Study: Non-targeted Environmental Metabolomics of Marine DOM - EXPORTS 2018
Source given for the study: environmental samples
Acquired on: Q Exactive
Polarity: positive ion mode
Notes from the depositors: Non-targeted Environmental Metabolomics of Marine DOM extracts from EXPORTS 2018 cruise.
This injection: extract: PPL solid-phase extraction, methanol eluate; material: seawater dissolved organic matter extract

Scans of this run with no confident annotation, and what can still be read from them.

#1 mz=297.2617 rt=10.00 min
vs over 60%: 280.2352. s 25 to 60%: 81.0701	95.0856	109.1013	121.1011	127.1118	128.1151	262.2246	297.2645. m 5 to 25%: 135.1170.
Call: Best ion formula, uncertain: C18H34NO2+. The selected precursor is its M+1 isotope peak. (p = 0.83)

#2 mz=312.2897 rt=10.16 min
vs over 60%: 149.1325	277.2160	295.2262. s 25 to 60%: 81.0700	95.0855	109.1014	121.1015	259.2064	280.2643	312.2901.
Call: Best ion formula, uncertain: C19H38NO2+. Another ion of the same compound would help confirm this. (p = 0.57).
Peaks:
- m/z 81.0700 C6H9+
- m/z 95.0855 C7H11+
- m/z 109.1014 C8H13+
- m/z 121.1015 C9H13+ (C10H25NO2 lost)
- m/z 149.1325 C11H17+ (C8H21NO2 lost)
- m/z 280.2643 C18H34NO+ (CH4O lost)
- m/z 312.2901 C19H38NO2+ precursor

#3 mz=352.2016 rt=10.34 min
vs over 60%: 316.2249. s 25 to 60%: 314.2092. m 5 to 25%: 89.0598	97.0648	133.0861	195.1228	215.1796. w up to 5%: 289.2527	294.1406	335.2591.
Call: Neutral losses: HCl to 316.2249. Fragments with one fitting formula: 133.0861 C6H13O3+, 97.0648 C6H9O+, 89.0598 C4H9O2+. Often a marker: 89.0598 (polyethylene glycol unit); isomers are possible.

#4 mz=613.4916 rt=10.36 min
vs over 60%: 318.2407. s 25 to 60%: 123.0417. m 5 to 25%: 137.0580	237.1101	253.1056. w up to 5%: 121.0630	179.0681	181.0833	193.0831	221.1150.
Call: Tentatively the lipid FA 18:2;O amide (C18H33NO2, [2M+Na]+). Another ion of the same compound would help confirm this. (p = 0.51).
Peaks:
- m/z 123.0417 C5H8NaO2+
- m/z 137.0580 C6H10NaO2+
- m/z 179.0681 C8H12NaO3+
- m/z 181.0833 C8H14NaO3+
- m/z 193.0831 C9H14NaO3+
- m/z 221.1150 C11H18NaO3+
- m/z 237.1101 C11H18NaO4+
- m/z 318.2407 C18H33NNaO2+

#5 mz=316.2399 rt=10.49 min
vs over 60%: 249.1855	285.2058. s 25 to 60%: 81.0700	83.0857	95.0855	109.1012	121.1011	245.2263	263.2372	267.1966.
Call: Fragments with one fitting formula: 121.1011 C9H13+, 109.1012 C8H13+, 95.0855 C7H11+, 83.0857 C6H11+, 81.0700 C6H9+.

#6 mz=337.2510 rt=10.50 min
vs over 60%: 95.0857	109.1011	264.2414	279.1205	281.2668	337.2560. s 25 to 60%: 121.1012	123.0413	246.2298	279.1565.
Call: Fragments with one fitting formula: 121.1012 C9H13+, 109.1011 C8H13+, 95.0857 C7H11+.

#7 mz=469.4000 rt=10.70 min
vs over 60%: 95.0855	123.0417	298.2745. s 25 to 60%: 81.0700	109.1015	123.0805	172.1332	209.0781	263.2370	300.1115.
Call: Fragments with one fitting formula: 172.1332 C9H18NO2+, 109.1015 C8H13+, 95.0855 C7H11+, 81.0700 C6H9+.

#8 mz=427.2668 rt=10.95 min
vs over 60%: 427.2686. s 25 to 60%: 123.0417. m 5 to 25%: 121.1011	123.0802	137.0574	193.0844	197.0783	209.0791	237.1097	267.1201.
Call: Fragments with one fitting formula: 121.1011 C9H13+. Formula candidates: C21H40NaO7+ 0.13.
